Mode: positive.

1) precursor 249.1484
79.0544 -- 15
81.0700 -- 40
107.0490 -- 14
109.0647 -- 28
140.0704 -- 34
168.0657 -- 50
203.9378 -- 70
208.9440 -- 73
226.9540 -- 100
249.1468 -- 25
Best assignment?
Tentative composition C15H21O3+. A better scan would help confirm this. Some main peaks are unassigned, so the spectrum may be mixed. tR 3.9 min.

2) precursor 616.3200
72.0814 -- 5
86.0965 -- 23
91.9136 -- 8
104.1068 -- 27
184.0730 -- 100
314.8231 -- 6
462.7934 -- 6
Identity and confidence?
Tentative composition C28H52NNaO10P+. Another ion of the same compound would help confirm this. Confidence 0.65. tR 4.0 min.
Assigned peaks: 72.0814 C4H10N+; 86.0965 C5H12N+; 104.1068 C5H14NO+

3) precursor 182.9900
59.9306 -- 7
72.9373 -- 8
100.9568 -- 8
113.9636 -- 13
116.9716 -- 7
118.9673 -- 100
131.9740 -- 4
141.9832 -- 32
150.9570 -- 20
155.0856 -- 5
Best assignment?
Reads as inorganic or metal-containing ion. Confidence 0.80. tR 4.0 min.

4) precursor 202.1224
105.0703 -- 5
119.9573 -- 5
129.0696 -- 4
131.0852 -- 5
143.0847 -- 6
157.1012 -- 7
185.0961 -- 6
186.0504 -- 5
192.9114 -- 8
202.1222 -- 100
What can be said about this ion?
Tentative composition C13H16NO+. Confidence 0.84. tR 4.0 min.
Assigned peaks: 105.0703 C8H9+; 129.0696 C10H9+; 131.0852 C10H11+; 143.0847 C11H11+; 157.1012 C12H13+; 185.0961 C13H13O+; 202.1222 C13H16NO+ precursor

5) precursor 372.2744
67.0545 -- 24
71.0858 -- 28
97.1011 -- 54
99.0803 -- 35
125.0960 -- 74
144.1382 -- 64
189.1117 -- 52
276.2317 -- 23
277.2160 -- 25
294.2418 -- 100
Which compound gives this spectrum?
Tentative composition C20H38NO5+. Confidence 0.55. tR 4.1 min.
Assigned peaks: 67.0545 C5H7+; 71.0858 C5H11+; 97.1011 C7H13+; 99.0803 C6H11O+; 125.0960 C8H13O+; 144.1382 C8H18NO+; 189.1117 C9H17O4+; 276.2317 C18H30NO+; 277.2160 C18H29O2+; 294.2418 C18H32NO2+

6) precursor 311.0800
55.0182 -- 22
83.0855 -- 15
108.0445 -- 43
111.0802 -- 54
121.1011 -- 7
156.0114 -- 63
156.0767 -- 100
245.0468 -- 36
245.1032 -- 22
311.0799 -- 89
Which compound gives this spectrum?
[M+H]+ of C12H14N4O4S, probably Sulfadimethoxine, COc1cc(NS(=O)(=O)c2ccc(N)cc2)nc(OC)n1. Likely class: Benzene and substituted derivatives. Confidence 0.74. tR 4.1 min.
Assigned peaks: 55.0182 C3H3O+; 83.0855 C6H11+; 108.0445 C6H6NO+; 111.0802 C7H11O+; 121.1011 C9H13+; 156.0114 C6H6NO2S+ (*S(=O)(=O)c1ccc(N)cc1); 156.0767 C6H10N3O2+ (*Nc1cc(OC)nc(OC)n1); 245.0468 C8H11N3O4S+•; 245.1032 C12H13N4O2+; 311.0799 C12H15N4O4S+ precursor
Ranked candidates for C12H14N4O4S [M+H]+: Sulfadimethoxine, COc1cc(NS(=O)(=O)c2ccc(N)cc2)nc(OC)n1, p=74%; Sulfadoxine, COc1ncnc(NS(=O)(=O)c2ccc(N)cc2)c1OC, p=7%; sulphamoprine, COc1cc(OC)nc(NS(=O)(=O)c2ccc(N)cc2)n1, p=6%; something else, p=13%

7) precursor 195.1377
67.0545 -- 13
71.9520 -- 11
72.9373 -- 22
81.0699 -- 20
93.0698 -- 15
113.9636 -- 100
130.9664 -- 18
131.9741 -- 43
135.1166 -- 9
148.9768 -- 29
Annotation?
Ion C12H19O2+, likely [M+H]+ of C12H18O2; structure open. Some main peaks are unassigned, so the spectrum may be mixed. tR 4.1 min.

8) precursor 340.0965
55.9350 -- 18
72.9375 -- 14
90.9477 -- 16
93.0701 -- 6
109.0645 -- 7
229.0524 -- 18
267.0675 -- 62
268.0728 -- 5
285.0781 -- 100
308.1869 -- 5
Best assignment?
Low-mass fragments fit 109.0645 C7H9O+, 93.0701 C7H9+. Tentative formulas, best first: C22H14NO3+, score 0.54. tR 4.2 min.

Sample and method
Species: Mus musculus
Mass spectrometer: Q Exactive
Sex: female
Method: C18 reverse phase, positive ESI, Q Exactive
Material: kidney
Extract: methanol-water (1:1)
Data set: ABX 3D Mouse Plates 17-21
Keywords: Antibiotics, mouse models
Repository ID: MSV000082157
